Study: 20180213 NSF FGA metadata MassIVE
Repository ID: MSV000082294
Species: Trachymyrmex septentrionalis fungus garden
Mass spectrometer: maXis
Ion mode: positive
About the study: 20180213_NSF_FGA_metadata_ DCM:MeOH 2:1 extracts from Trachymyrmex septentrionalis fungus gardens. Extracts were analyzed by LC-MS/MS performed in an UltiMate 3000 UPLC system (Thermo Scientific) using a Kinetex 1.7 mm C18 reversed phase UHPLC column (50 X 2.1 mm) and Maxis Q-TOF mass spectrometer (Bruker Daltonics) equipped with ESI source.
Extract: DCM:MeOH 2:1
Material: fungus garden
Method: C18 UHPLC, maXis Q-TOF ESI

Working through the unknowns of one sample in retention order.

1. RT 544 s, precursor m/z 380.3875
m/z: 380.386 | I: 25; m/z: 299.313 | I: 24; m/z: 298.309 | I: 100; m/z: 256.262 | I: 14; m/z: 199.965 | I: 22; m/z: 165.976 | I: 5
Likely formula C25H49NO ([M+H]+, ion C25H50NO+).
Peaks: 380.386 C25H50NO+ (precursor); 298.309 C19H40NO+ (loss of C6H10); 256.262 C16H34NO+

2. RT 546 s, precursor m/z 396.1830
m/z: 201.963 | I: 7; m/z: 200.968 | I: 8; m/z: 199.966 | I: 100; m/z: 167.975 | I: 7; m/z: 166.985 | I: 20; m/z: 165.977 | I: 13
Tentative composition C21H34NS3+. A better scan would help confirm this. Some main peaks are unassigned, so the spectrum may be mixed.

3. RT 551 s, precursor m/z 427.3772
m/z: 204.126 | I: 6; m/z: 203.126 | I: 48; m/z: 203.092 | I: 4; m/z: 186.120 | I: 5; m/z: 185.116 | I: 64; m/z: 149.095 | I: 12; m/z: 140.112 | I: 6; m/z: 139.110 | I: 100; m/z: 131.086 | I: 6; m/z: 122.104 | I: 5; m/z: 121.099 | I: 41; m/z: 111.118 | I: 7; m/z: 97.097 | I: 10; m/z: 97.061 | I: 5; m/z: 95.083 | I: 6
Tentative composition C26H51O4+. A better scan would help confirm this. Some main peaks are unassigned, so the spectrum may be mixed.

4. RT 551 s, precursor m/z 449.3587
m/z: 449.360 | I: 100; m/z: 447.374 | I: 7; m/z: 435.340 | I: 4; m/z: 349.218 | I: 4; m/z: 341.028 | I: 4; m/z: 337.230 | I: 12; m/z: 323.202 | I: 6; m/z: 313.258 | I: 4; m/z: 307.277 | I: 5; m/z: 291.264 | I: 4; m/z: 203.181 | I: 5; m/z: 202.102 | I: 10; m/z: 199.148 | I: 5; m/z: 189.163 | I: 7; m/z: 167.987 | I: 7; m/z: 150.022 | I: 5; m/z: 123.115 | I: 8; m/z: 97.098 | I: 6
Tentative composition C26H50NaO4+. Another ion of the same compound would help confirm this.

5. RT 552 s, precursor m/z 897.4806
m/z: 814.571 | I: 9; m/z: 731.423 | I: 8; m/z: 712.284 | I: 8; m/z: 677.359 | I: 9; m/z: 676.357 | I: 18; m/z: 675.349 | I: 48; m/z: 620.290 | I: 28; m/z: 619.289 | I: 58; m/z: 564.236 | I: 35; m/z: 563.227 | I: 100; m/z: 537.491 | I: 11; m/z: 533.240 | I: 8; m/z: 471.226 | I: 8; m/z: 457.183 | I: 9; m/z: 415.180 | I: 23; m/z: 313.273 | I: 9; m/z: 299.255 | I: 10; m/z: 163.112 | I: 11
Tentative composition C53H69O12+.
Peaks: 731.423 C48H59O6+; 675.349 C40H51O9+; 619.289 C36H43O9+; 563.227 C32H35O9+; 533.240 C28H37O10+; 415.180 C16H31O12+; 313.273 C19H37O3+; 299.255 C18H35O3+; 163.112 C11H15O+
Structure candidates for C53H68O12 [M+H]+, most likely first: CC(C)(C)c1cc(CCC(=O)OCC(COC(=O)CCc2ccc(O)cc2)(COC(=O)CCc2ccc(O)cc2)COC(=O)CCc2cc(C(C)(C)C)c(O)c(C(C)(C)C)c2)ccc1O (in silico): 0.14; other: 0.86

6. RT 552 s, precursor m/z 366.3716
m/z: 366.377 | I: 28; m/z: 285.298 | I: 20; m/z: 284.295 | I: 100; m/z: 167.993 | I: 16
Tentative composition C24H48NO+. A better scan would help confirm this.
Peaks: 284.295 C18H38NO+ (loss of C6H10)

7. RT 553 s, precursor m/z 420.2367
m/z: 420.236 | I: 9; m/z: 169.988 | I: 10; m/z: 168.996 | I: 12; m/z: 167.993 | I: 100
Tentative composition C24H38NOS2+.
Peaks: 420.236 C24H38NOS2+ (precursor); 167.993 C7H6NS2+
Structure candidates for C24H37NOS2 [M+H]+, most likely first: CCCCCCCCCCCCCCCCC(=O)Sc1nc2ccccc2s1 (in silico): 0.20; other: 0.80

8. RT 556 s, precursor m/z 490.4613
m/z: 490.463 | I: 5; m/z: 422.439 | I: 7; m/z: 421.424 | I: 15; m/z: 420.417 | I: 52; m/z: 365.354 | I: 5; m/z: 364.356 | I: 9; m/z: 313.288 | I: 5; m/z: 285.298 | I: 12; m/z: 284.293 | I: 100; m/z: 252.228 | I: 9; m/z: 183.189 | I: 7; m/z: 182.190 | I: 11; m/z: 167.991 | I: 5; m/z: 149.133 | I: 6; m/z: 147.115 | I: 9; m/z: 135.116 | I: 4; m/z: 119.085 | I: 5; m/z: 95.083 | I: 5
Ranked ion formulas (unconfirmed): C32H60NO2+ (58% of fragment height). Assuming C32H60NO2+: peaks explained: 420.417 C28H54NO+, 364.356 C24H46NO+, 284.293 C18H38NO+, 182.190 C12H24N+, 149.133 C11H17+, 147.115 C11H15+, 135.116 C10H15+, 119.085 C9H11+. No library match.

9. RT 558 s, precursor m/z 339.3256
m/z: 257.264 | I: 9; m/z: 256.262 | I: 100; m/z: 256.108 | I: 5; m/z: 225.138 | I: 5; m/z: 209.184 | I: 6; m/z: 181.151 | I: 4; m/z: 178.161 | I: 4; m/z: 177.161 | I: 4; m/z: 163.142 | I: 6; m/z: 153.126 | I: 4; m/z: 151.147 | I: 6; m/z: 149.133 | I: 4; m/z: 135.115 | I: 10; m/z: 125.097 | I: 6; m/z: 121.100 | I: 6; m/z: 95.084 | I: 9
Tentative composition C22H43O2+. Some main peaks are unassigned, so the spectrum may be mixed.

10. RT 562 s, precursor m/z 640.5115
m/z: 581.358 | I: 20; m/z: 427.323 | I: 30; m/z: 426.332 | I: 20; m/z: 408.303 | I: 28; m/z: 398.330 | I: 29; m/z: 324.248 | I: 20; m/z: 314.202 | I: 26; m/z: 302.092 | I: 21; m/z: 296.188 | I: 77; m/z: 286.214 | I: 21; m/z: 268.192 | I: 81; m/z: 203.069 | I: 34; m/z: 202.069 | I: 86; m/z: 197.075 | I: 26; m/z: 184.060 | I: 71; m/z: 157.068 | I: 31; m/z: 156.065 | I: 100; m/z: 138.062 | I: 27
Tentative composition C37H70NO7+.
Peaks: 286.214 C19H28NO+; 268.192 C15H26NO3+; 203.069 C12H11O3+; 202.069 C8H12NO5+; 184.060 C8H10NO4+; 156.065 C7H10NO3+

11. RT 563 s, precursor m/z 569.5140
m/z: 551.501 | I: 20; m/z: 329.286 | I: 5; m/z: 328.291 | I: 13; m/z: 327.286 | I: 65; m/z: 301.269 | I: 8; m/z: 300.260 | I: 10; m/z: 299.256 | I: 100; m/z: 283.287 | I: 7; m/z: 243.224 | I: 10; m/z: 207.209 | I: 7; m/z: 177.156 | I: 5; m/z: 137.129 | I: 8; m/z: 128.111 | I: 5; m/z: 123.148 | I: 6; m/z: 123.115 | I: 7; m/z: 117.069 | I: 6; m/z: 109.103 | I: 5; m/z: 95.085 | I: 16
Likely formula C35H68O5 ([M+H]+, ion C35H69O5+).
Peaks: 551.501 C35H67O4+ (loss of H2O); 299.256 C18H35O3+; 207.209 C15H27+; 117.069 C9H9+; 95.085 C7H11+

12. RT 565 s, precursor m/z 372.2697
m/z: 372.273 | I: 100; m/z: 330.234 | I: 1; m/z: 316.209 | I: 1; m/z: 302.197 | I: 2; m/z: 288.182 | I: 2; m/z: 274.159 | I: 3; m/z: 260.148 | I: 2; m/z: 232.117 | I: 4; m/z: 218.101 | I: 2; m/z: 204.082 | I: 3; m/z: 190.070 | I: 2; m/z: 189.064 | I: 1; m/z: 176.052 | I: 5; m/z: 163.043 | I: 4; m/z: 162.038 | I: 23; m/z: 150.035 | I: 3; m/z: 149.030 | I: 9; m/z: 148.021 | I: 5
Likely 2-[(Z)-heptadec-8-enyl]-1,3-benzothiazole, CCCCCCCCC=CCCCCCCCc1nc2ccccc2s1 or a close isomer (C24H37NS, [M+H]+). Class: Benzothiazoles. A better scan would help confirm this.
Peaks: 372.273 C24H38NS+ (precursor); 316.209 C20H30NS+ (loss of C4H8); 260.148 C16H22NS+; 176.052 C10H10NS+; 162.038 C9H8NS+; 148.021 C8H6NS+
Structure candidates for C24H37NS [M+H]+, most likely first: 2-[(Z)-heptadec-8-enyl]-1,3-benzothiazole, CCCCCCCCC=CCCCCCCCc1nc2ccccc2s1: 0.71; other: 0.29

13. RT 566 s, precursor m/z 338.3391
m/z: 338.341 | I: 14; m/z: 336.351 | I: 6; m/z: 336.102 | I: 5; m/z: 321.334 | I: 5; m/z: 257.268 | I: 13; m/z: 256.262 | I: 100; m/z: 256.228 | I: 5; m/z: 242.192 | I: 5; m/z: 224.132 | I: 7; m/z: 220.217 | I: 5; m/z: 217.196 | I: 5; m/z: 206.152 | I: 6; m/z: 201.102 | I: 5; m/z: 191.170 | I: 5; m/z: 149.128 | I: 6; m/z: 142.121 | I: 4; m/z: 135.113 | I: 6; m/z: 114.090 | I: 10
Tentatively N-cyclohexylhexadecanamide, CCCCCCCCCCCCCCCC(=O)NC1CCCCC1 or a related isomer (C22H43NO, [M+H]+). A better scan would help confirm this.
Peaks: 338.341 C22H44NO+ (precursor); 256.262 C16H34NO+ (loss of C6H10); 114.090 C6H12NO+
Structure candidates for C22H43NO [M+H]+, most likely first: N-cyclohexylhexadecanamide, CCCCCCCCCCCCCCCC(=O)NC1CCCCC1: 0.66; other: 0.34

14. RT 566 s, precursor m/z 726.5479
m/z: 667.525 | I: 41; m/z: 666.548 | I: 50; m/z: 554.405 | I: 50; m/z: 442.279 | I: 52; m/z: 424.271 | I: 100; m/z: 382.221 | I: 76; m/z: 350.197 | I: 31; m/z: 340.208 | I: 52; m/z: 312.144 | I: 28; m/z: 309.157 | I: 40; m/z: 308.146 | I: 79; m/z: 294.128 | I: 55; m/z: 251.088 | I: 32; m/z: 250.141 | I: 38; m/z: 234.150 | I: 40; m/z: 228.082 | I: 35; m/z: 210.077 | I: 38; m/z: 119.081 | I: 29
Tentative composition C41H76NO9+. A better scan would help confirm this.
Peaks: 554.405 C31H56NO7+; 442.279 C23H40NO7+; 424.271 C23H38NO6+; 382.221 C20H32NO6+; 350.197 C19H28NO5+; 312.144 C15H22NO6+; 234.150 C14H20NO2+; 228.082 C17H10N+; 210.077 C10H12NO4+

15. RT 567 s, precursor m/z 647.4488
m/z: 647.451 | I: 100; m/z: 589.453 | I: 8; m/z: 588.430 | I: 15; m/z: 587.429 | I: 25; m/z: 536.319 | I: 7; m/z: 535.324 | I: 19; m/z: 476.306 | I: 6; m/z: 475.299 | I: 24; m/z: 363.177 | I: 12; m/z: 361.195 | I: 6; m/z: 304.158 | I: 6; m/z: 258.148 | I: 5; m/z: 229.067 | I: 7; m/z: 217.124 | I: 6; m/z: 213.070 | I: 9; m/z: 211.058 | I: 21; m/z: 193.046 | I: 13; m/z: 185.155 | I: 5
Likely formula C36H64O8 ([M+Na]+, ion C36H64NaO8+). A better scan would help confirm this.
Peaks: 647.451 C36H64NaO8+ (precursor); 535.324 C28H48NaO8+; 475.299 C26H44NaO6+; 363.177 C18H28NaO6+; 361.195 C19H30NaO5+; 229.067 C8H14NaO6+; 213.070 C17H9+; 193.046 C8H10NaO4+

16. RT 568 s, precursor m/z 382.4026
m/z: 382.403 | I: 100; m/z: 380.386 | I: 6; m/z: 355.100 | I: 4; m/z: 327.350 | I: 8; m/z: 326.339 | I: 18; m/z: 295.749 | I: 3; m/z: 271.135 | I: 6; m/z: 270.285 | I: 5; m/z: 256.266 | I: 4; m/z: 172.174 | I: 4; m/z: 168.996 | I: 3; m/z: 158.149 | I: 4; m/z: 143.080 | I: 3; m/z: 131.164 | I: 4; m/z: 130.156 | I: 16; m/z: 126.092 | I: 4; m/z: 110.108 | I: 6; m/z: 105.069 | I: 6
Tentative composition C25H52NO+.

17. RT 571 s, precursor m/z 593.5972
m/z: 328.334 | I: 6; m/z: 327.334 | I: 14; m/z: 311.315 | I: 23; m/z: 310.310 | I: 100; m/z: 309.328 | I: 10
Likely CCCCCCCCCCCCCCCCCC(=O)NCCNC(=O)CCCCCCCCCCCCCCCCC or a close isomer (C38H76N2O2, [M+H]+).
Peaks: 327.334 C20H43N2O+; 310.310 C20H40NO+; 309.328 C20H41N2+
Structure candidates for C38H76N2O2 [M+H]+, most likely first: CCCCCCCCCCCCCCCCCC(=O)NCCNC(=O)CCCCCCCCCCCCCCCCC: 0.73; other: 0.27

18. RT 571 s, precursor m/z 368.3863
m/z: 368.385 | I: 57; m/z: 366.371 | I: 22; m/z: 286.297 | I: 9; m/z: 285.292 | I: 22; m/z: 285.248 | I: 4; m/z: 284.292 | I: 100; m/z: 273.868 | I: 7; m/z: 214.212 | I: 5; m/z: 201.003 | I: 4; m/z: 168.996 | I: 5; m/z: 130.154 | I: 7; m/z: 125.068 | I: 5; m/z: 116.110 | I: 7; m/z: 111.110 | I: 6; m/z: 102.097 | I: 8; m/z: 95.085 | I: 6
The ion is C24H50NO+. A better scan would help confirm this.
Peaks: 368.385 C24H50NO+ (precursor); 284.292 C18H38NO+ (loss of C6H12); 95.085 C7H11+
Structure candidates, most likely first: N-hexyloctadecanamide, CCCCCCCCCCCCCCCCCC(=O)NCCCCCC as [M+H]+: 0.11; cethexonium, CCCCCCCCCCCCCCCC[N+](C)(C)C1CCCCC1O as [M]+: 0.03; other: 0.86

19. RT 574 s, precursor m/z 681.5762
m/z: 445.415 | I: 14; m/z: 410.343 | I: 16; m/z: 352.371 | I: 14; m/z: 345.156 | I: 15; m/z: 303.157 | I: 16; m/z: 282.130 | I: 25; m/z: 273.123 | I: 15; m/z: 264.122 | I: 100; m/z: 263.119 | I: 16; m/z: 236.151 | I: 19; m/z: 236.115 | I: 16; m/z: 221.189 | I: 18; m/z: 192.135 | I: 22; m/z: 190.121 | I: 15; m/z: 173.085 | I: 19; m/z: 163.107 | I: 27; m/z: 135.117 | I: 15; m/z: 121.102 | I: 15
Small ions: 135.117 C10H15+, 121.102 C9H13+. No formula scored well. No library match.

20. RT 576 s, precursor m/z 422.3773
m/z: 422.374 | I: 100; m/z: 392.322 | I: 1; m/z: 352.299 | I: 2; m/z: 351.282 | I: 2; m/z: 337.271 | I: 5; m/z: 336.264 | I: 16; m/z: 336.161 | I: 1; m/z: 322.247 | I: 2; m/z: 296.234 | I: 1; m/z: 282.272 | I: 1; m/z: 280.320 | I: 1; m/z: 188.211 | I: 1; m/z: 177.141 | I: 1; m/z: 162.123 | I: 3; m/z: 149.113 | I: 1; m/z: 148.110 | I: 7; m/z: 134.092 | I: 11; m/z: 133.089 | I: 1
Tentative composition C30H48N+.

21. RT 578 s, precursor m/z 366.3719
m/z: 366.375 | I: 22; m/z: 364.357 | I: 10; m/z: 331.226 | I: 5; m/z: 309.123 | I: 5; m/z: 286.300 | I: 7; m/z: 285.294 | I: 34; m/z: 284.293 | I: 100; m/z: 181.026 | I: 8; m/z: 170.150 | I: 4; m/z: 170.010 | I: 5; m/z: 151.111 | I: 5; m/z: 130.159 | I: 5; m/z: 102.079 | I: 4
Likely N-cyclohexyloctadecanamide, CCCCCCCCCCCCCCCCCC(=O)NC1CCCCC1 or a close isomer (C24H47NO, [M+H]+). A better scan would help confirm this.
Peaks: 366.375 C24H48NO+ (precursor); 284.293 C18H38NO+ (loss of C6H10); 151.111 C10H15O+; 130.159 C8H20N+
Structure candidates for C24H47NO [M+H]+, most likely first: N-cyclohexyloctadecanamide, CCCCCCCCCCCCCCCCCC(=O)NC1CCCCC1: 0.73; other: 0.27

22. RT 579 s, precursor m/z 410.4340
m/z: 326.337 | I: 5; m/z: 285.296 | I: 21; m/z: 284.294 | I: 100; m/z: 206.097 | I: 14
Likely formula C27H55NO ([M+H]+, ion C27H56NO+). A better scan would help confirm this.
Peaks: 284.294 C18H38NO+
Structure candidates for C27H55NO [M+H]+, most likely first: N-nonyloctadecanamide, CCCCCCCCCCCCCCCCCC(=O)NCCCCCCCCC: 0.27; N-(7-methyloctyl)octadecanamide, CCCCCCCCCCCCCCCCCC(=O)NCCCCCCC(C)C: 0.13; other: 0.60

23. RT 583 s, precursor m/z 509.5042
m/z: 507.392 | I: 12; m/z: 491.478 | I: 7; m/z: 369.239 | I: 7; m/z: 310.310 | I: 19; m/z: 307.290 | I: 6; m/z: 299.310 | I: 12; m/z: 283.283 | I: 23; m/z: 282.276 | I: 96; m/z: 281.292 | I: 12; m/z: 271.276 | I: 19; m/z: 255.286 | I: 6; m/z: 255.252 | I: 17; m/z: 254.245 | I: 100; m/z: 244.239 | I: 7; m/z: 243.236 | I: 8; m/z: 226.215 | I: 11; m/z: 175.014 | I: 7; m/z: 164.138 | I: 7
Likely N-[2-(tetradecanoylamino)ethyl]hexadecanamide, CCCCCCCCCCCCCCCC(=O)NCCNC(=O)CCCCCCCCCCCCC or a close isomer (C32H64N2O2, [M+H]+). A better scan would help confirm this.
Peaks: 310.310 C20H40NO+; 282.276 C18H36NO+; 271.276 C16H35N2O+; 254.245 C16H32NO+; 226.215 C14H28NO+
Structure candidates for C32H64N2O2 [M+H]+, most likely first: N-[2-(tetradecanoylamino)ethyl]hexadecanamide, CCCCCCCCCCCCCCCC(=O)NCCNC(=O)CCCCCCCCCCCCC: 0.73; other: 0.27

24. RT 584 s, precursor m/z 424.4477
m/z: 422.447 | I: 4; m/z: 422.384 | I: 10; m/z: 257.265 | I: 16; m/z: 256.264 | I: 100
Likely formula C28H57NO ([M+H]+, ion C28H58NO+).
Peaks: 256.264 C16H34NO+
Structure candidates for C28H57NO [M+H]+, most likely first: N-dodecylhexadecanamide, CCCCCCCCCCCCCCCC(=O)NCCCCCCCCCCCC: 0.20; other: 0.80

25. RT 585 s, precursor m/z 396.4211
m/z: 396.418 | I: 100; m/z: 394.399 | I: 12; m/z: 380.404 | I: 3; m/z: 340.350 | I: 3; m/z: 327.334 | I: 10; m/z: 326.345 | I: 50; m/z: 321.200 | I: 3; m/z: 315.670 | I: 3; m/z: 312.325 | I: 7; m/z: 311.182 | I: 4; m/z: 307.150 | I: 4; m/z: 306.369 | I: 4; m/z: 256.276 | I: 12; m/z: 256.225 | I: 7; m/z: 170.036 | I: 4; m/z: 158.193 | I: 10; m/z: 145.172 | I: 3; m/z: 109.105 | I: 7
Tentative composition C26H54NO+. A better scan would help confirm this.
